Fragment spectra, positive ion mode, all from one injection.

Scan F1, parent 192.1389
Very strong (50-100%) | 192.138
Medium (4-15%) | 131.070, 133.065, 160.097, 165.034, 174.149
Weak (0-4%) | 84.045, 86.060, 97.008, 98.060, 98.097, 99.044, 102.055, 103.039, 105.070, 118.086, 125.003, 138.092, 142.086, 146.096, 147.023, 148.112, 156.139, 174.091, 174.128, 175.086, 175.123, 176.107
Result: By mass alone: 174.128 C12H16N+, 148.112 C10H14N+, 146.096 C10H12N+, 105.070 C8H9+, 98.097 C6H12N+, 86.060 C4H8NO+, 84.045 C4H6NO+. Possible markers: 84.045 (glutamate or glutamine fragment). Eluted at 38 s.

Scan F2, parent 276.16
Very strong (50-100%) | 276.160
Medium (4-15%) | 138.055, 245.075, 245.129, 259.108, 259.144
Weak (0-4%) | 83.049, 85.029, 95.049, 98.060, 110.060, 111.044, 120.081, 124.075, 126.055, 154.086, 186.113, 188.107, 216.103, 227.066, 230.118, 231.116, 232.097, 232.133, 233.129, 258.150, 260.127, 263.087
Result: By mass alone: 120.081 C8H10N+, 85.029 C4H5O2+. Possible markers: 120.081 (phenylalanine immonium). Eluted at 40 s.

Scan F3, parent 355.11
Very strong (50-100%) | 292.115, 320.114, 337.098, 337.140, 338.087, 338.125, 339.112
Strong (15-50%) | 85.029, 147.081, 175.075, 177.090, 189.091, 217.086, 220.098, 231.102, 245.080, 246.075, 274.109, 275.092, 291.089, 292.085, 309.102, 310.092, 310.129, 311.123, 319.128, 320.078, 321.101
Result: By mass alone: 85.029 C4H5O2+. Eluted at 42 s.

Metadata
Source given for the study: environmental samples
Instrument: Q Exactive
Preparation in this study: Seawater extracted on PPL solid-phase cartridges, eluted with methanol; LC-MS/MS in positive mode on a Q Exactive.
Study design: Non-targeted LC-MS/MS of solid-phase (PPL) extracted dissolved organic matter from marine water sampled in a bay. The runs are samples of different extraction volumes plus many blanks; no treatment comparison is designed.
Sample metadata: material: seawater dissolved organic matter; extract: PPL solid-phase extraction; method: positive mode
Dataset: Marine DOM Hawaii K-Bay Survey
